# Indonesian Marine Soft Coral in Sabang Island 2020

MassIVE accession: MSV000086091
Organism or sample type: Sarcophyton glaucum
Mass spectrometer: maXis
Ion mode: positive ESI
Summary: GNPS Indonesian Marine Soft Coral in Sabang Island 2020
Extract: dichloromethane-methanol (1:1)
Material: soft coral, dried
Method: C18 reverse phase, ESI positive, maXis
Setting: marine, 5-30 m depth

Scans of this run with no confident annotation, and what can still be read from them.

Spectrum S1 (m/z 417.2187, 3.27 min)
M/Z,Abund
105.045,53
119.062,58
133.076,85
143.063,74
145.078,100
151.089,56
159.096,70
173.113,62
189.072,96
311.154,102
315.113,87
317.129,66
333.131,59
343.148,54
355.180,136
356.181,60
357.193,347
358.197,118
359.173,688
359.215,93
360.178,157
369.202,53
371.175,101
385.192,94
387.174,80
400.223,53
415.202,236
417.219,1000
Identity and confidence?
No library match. Formula: undetermined. Neutral losses: CH4O to 385.192. Small ions: 105.045 C6H5N2+.

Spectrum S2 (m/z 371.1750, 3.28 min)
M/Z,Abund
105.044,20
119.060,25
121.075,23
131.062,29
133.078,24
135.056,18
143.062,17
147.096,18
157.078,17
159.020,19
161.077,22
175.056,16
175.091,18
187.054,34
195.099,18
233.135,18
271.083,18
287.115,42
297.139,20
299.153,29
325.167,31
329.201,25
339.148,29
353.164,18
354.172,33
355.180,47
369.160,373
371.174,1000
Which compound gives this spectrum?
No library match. Formula: undetermined. Small ions: 119.060 C7H7N2+.

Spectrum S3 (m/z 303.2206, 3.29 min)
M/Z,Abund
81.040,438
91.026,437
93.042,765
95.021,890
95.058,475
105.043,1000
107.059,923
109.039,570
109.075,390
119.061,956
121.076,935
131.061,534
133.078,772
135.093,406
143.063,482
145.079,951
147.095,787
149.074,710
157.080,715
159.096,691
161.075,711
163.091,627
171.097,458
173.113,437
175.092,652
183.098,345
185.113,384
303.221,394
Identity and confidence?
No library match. Formula: undetermined.

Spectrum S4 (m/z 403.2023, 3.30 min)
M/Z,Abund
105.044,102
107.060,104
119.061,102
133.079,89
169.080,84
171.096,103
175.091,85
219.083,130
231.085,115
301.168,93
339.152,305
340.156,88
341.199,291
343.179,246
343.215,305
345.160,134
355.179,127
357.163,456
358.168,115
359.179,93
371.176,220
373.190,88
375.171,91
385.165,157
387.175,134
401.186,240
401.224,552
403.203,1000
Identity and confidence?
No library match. Formula: undetermined. Neutral losses: C2H4 to 375.171, CH4O to 371.176. Small ions: 119.061 C7H7N2+.

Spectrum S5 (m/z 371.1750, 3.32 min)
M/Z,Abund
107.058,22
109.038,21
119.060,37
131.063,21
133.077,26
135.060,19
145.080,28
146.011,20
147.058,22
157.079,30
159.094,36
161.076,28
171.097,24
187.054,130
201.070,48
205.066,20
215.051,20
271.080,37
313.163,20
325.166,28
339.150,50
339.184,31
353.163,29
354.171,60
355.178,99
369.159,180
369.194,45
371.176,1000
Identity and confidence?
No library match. Formula: undetermined. Neutral losses: H2O to 353.163.

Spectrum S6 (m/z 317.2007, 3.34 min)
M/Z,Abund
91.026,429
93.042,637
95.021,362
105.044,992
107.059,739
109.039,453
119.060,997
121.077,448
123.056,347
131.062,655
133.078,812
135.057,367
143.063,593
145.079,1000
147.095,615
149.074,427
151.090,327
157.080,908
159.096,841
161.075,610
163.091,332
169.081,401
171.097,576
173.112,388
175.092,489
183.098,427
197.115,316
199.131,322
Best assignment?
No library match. Formula: undetermined. Small ions: 119.060 C7H7N2+.

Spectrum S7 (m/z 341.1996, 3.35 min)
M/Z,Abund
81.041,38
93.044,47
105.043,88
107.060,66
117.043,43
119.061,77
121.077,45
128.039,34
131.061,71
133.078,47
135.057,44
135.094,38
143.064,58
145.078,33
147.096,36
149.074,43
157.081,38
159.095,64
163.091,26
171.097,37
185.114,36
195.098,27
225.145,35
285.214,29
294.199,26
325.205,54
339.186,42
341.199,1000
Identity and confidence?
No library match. Formula: undetermined. Small ions: 119.061 C7H7N2+, 107.060 C6H7N2+.

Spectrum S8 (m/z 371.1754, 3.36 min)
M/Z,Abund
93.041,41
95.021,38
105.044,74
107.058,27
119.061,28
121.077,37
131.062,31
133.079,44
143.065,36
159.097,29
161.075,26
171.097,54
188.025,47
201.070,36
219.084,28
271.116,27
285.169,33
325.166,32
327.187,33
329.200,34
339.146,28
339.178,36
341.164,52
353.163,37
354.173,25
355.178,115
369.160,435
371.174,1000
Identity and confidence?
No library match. Candidate ion formulas, none certain: C16H27N4O4S+ 0.10. Neutral losses: CH2O to 341.164. Small ions: 119.061 C7H7N2+.

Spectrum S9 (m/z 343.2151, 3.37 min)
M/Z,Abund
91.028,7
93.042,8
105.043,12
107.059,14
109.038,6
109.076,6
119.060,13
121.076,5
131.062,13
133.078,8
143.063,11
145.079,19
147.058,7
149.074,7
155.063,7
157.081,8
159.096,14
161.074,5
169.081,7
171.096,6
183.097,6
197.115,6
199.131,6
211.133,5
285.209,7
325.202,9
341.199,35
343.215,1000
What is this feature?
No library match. Formula: undetermined. Small ions: 119.060 C7H7N2+, 109.076 C6H9N2+.

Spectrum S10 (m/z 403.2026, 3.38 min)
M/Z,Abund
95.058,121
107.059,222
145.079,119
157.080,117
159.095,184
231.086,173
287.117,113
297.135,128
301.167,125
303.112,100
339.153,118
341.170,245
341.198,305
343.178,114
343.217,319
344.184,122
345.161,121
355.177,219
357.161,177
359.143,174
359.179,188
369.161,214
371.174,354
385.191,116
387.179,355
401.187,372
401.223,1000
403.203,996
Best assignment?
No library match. Formula: undetermined. Neutral losses: H2O to 385.191, CH4O to 371.174, C2H6O to 357.161.

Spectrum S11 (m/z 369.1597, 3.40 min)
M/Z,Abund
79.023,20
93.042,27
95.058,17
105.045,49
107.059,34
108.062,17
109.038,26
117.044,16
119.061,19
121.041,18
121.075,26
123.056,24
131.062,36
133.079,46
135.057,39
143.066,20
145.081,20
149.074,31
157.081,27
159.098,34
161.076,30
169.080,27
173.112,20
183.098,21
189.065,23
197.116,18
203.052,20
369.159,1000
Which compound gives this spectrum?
Tentative composition C16H25N4O4S+.

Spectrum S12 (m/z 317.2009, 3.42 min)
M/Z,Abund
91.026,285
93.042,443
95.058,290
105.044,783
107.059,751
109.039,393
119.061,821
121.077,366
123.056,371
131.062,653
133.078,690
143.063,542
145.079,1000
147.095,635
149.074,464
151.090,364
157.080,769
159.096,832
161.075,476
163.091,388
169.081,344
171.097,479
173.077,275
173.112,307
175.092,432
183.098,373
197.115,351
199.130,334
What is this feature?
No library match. Formula: undetermined. Small ions: 119.061 C7H7N2+.

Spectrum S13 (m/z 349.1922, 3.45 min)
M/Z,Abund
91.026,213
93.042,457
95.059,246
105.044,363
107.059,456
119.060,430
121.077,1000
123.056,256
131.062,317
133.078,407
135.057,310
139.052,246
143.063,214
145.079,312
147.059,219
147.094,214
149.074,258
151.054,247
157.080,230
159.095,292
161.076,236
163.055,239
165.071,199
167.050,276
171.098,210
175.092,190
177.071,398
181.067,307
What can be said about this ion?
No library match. Formula: undetermined. Small ions: 163.055 C13H7+, 123.056 C6H7N2O+, 119.060 C7H7N2+.

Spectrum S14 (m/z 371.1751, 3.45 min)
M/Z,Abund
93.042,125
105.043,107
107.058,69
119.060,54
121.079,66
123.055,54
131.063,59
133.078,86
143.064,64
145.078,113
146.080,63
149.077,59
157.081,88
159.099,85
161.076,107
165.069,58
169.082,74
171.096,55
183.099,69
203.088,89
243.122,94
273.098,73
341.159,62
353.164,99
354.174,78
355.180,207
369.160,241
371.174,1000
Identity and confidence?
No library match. Formula: undetermined. Neutral losses: H2O to 353.164. Small ions: 123.055 C6H7N2O+, 119.060 C7H7N2+.

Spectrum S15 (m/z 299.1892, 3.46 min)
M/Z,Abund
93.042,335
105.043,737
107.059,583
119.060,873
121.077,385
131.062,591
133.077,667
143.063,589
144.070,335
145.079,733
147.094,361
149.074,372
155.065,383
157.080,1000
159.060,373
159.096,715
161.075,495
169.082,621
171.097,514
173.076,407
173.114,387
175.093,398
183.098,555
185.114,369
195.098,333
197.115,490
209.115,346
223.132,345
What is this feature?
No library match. Formula: undetermined.

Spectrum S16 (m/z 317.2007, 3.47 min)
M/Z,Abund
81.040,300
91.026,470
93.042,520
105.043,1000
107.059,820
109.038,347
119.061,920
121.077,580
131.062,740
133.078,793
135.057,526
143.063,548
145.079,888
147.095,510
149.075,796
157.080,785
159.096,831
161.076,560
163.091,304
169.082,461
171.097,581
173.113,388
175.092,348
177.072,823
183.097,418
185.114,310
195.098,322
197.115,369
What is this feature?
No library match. Formula: undetermined. Small ions: 119.061 C7H7N2+.

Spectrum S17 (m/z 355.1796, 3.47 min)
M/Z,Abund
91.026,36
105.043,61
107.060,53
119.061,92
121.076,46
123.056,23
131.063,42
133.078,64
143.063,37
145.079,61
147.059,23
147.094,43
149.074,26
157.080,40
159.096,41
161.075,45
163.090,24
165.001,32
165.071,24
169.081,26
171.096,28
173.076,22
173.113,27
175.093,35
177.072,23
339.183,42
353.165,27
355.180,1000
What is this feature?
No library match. Formula: undetermined. Small ions: 119.061 C7H7N2+.

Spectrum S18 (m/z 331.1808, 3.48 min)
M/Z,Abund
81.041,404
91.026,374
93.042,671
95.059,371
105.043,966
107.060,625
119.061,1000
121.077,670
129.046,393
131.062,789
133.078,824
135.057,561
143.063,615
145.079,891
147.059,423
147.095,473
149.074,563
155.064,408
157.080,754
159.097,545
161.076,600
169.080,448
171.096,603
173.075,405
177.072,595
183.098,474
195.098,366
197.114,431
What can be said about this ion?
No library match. Formula: undetermined. Small ions: 119.061 C7H7N2+.

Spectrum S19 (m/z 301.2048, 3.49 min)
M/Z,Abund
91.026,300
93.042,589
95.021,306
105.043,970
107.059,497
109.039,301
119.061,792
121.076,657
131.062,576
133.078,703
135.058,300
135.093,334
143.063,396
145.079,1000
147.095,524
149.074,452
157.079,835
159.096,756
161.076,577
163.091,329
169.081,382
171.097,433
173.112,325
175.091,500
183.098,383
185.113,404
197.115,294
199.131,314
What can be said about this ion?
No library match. Formula: undetermined.
